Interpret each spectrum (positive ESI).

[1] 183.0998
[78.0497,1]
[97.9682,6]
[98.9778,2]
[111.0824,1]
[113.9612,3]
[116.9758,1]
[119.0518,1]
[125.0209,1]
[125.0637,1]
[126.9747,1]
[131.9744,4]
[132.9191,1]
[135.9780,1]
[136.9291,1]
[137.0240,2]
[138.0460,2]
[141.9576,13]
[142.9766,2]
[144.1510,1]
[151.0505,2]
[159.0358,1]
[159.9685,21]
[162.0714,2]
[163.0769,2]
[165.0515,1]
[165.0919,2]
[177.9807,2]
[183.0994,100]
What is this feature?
Likely inorganic or metal-containing ion. Estimated probability 0.80. RT = 0.9 min

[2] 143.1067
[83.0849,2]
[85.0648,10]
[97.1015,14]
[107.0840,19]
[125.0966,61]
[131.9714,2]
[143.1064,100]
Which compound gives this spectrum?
Mass differences fit H2O to 125.0966, CH2O2 to 97.1015. Ion C8H15O2+, likely [M+H]+ of C8H14O2; structure open. Estimated probability 0.78. RT = 0.9 min

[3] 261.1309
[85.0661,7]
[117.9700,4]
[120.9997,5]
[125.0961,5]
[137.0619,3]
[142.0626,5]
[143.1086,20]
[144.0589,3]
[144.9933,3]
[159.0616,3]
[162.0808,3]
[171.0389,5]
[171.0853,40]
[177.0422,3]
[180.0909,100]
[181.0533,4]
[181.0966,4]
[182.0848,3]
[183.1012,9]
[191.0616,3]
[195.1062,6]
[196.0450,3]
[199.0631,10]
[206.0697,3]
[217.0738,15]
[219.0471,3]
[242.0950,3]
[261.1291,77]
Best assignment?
Best ion formula, uncertain: C10H22NaO6+. This ion alone may not settle the call. Much of the strong signal is not assigned to this ion. RT = 1.0 min

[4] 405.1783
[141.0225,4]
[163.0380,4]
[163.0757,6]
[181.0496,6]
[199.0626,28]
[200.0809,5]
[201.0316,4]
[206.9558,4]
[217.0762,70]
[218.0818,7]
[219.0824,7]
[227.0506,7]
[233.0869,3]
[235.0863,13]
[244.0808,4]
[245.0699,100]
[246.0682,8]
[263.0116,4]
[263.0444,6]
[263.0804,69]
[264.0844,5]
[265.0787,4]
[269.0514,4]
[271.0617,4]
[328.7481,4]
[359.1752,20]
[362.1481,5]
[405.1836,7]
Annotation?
Best ion formula, uncertain: C24H25N2O4+. This scan alone may not settle the call. Estimated probability 0.66. RT = 1.0 min

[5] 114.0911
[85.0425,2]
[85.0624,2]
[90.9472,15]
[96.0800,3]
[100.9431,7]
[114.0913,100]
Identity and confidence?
Mass differences fit H2O to 96.0800. Ion C6H12NO+, likely [M+H]+ of C6H11NO; structure open. RT = 1.0 min

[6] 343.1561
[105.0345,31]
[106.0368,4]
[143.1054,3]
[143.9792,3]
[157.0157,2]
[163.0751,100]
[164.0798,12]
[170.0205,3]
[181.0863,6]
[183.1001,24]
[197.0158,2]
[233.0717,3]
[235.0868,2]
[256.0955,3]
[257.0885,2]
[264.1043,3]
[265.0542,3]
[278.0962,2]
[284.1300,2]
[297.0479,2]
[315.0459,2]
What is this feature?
Tentatively Di(propylene glycol) dibenzoate, CC(COCC(C)OC(=O)c1ccccc1)OC(=O)c1ccccc1 (C20H22O5, [M+H]+). This scan alone may not settle the call. Estimated probability 0.53. RT = 1.0 min.
Ranked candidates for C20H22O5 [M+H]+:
- 0.53 Di(propylene glycol) dibenzoate, CC(COCC(C)OC(=O)c1ccccc1)OC(=O)c1ccccc1
- 0.09 2-(2-benzoyloxypropoxy)propyl benzoate, CC(COC(=O)c1ccccc1)OCC(C)OC(=O)c1ccccc1
- 0.08 3-(3-benzoyloxypropoxy)propyl benzoate, O=C(OCCCOCCCOC(=O)c1ccccc1)c1ccccc1
- 0.07 2-(1-benzoyloxypropan-2-yloxy)propyl benzoate, CC(COC(=O)c1ccccc1)OC(C)COC(=O)c1ccccc1
- 0.23 something else

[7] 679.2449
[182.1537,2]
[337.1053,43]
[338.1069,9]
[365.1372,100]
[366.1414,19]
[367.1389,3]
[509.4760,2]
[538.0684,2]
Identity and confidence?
Best ion formula, uncertain: C35H35N8O5S+. This scan alone may not settle the call. Estimated probability 0.70. RT = 1.2 min.
Ranked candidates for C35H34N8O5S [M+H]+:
- 0.10 [C-]#[N+]C(=Cc1cc2c(s1)-c1ccc(N(C)CCOC(=O)NCc3ccc(COc4nc(N)nc5nc[nH]c45)cc3)cc1C2(C)C)C(=O)OC
- 0.04 COC(=O)C(C#N)=Cc1cc2c(s1)-c1ccc(N(C)CCOC(=O)NCc3ccc(COc4nc(N)nc5nc[nH]c45)cc3)cc1C2(C)C
- 0.86 something else

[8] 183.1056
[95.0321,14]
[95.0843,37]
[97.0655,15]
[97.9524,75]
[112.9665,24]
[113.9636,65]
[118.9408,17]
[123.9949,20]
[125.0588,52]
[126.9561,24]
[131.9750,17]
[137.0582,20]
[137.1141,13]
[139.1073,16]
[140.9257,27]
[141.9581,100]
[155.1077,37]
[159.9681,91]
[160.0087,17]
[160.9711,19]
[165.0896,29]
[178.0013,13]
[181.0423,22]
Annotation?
Likely inorganic or metal-containing ion. This scan alone may not settle the call. Estimated probability 0.78. RT = 1.4 min

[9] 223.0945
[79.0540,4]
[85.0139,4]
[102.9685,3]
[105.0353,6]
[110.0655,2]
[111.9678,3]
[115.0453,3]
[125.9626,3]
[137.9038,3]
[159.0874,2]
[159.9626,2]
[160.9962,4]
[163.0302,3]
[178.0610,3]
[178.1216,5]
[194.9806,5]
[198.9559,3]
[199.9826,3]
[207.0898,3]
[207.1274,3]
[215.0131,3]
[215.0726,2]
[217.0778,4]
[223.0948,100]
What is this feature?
Best ion formula, uncertain: C10H16NaO4+. This scan alone may not settle the call. RT = 1.5 min

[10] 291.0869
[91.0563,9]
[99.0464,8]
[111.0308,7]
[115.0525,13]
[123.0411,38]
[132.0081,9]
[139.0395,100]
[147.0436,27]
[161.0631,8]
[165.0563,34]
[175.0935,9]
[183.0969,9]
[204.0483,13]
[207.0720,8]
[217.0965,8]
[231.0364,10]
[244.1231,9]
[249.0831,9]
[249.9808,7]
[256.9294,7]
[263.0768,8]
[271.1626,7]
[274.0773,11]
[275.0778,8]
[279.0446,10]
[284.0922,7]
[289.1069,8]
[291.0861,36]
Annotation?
Ion C15H15O6+, likely [M+H]+ of C15H14O6; structure open. Estimated probability 0.70. RT = 1.5 min.
Ranked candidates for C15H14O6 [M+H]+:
- 0.35 epicatechin, Oc1cc(O)c2c(c1)OC(c1ccc(O)c(O)c1)C(O)C2
- 0.04 2-(2,3-dihydroxyphenyl)-3,4-dihydro-2H-chromene-3,5,7-triol, Oc1cc(O)c2c(c1)OC(c1cccc(O)c1O)C(O)C2
- 0.03 3`,4,4`,5,7-Pentahydroxyflavan, Oc1cc(O)c2c(c1)OC(c1ccc(O)c(O)c1)CC2O
- 0.58 something else

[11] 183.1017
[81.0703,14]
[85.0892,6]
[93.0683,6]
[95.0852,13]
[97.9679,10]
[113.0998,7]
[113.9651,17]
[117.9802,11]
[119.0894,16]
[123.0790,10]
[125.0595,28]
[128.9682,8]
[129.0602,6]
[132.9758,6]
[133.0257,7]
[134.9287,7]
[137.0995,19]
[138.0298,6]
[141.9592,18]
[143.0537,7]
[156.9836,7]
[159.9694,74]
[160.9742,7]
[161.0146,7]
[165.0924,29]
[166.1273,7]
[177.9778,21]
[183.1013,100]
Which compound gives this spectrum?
Ion formula C10H15O3+; adduct and structure open. RT = 1.6 min

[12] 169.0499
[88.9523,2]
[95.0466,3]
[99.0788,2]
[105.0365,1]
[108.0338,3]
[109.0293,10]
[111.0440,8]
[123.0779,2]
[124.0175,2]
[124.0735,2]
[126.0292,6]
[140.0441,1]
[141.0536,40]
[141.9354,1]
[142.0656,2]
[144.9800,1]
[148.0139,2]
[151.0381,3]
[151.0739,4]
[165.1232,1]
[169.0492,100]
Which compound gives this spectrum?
Mass differences fit C2H4O2 to 109.0293. Tentatively 2,6-Dimethoxyquinone, COC1=CC(=O)C=C(OC)C1=O (C8H8O4, [M+H]+). This scan alone may not settle the call. Estimated probability 0.68. RT = 1.7 min.
Ranked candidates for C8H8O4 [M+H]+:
- 0.68 2,6-Dimethoxyquinone, COC1=CC(=O)C=C(OC)C1=O
- 0.07 2,5-Dimethoxy-1,4-benzoquinone, COC1=CC(=O)C(OC)=CC1=O
- 0.03 3,5-dimethoxycyclohexa-3,5-diene-1,2-dione, COC1=CC(=O)C(=O)C(OC)=C1
- 0.03 4,5-dimethoxycyclohexa-3,5-diene-1,2-dione, COC1=CC(=O)C(=O)C=C1OC
- 0.19 something else

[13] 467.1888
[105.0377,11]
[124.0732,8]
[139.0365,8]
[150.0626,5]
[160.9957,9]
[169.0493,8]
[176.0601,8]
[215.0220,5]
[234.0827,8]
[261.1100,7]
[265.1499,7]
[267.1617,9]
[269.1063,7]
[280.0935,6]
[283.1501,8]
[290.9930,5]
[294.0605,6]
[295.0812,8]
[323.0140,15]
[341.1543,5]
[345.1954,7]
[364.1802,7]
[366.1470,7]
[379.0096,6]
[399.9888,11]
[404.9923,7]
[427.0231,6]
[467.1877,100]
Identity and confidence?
Best ion formula, uncertain: C23H27N6O3S+. This scan alone may not settle the call. Estimated probability 0.66. RT = 1.7 min

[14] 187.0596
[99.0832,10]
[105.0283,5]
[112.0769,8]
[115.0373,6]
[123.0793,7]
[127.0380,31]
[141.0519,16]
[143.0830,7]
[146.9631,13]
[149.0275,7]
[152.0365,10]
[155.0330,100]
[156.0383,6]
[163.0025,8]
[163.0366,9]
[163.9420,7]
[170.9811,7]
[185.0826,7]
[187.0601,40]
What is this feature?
Mass differences fit CH4O to 155.0330, C2H4O2 to 127.0380. Ion C8H11O5+, likely [M+H]+ of C8H10O5; structure open. Estimated probability 0.83. RT = 1.7 min

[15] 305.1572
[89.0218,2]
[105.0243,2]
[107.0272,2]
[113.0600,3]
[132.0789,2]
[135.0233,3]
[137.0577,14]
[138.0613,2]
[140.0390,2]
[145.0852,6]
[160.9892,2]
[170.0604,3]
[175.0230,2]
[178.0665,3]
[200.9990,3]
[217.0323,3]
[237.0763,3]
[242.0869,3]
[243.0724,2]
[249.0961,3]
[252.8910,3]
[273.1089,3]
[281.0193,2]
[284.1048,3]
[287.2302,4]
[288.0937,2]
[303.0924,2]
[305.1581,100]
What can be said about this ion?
Ion formula C12H26NaO7+; adduct and structure open. This ion alone may not settle the call. RT = 1.7 min

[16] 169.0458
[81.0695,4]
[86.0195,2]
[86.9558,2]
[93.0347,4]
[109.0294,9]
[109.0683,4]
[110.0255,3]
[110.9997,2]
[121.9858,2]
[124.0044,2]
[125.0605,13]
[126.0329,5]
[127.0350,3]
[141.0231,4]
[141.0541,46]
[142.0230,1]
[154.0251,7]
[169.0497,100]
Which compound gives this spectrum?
Unassigned. RT = 1.8 min

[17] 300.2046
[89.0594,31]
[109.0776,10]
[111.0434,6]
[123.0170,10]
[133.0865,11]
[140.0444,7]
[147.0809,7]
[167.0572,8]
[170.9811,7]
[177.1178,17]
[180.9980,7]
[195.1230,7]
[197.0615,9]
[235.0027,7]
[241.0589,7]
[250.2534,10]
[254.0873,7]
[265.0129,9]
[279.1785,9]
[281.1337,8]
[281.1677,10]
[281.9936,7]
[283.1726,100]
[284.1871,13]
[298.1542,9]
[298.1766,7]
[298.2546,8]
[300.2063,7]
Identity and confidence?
Fragments with one fitting formula: 89.0594 C4H9O2+. Often a marker: 89.0594 (polyethylene glycol unit); isomers are possible. RT = 1.8 min

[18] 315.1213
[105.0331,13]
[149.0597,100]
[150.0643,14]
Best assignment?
Tentatively Diethylene glycol dibenzoate, O=C(OCCOCCOC(=O)c1ccccc1)c1ccccc1 (C18H18O5, [M+H]+). Estimated probability 0.62. RT = 1.8 min.
Ranked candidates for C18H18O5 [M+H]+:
- 0.62 Diethylene glycol dibenzoate, O=C(OCCOCCOC(=O)c1ccccc1)c1ccccc1
- 0.38 something else

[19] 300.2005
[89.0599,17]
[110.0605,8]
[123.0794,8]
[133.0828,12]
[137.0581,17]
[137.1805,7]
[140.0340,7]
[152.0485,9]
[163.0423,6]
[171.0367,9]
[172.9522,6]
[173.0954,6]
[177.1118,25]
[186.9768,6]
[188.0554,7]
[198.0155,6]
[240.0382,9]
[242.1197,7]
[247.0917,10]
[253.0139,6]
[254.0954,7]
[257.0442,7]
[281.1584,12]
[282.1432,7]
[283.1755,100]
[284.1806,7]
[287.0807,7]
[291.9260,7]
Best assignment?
Tentatively Hexaethylene glycol, OCCOCCOCCOCCOCCOCCO (C12H26O7, [M+NH4]+). This scan alone may not settle the call. Estimated probability 0.54. RT = 1.8 min.
Ranked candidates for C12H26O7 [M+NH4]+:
- 0.54 Hexaethylene glycol, OCCOCCOCCOCCOCCOCCO
- 0.46 something else

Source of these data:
Sample origin: Homo sapiens
Instrument: maXis
Study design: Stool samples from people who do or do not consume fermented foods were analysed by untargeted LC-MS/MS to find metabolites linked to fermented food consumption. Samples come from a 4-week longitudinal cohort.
Material: feces
Dataset: Danone fermentation study
Accession: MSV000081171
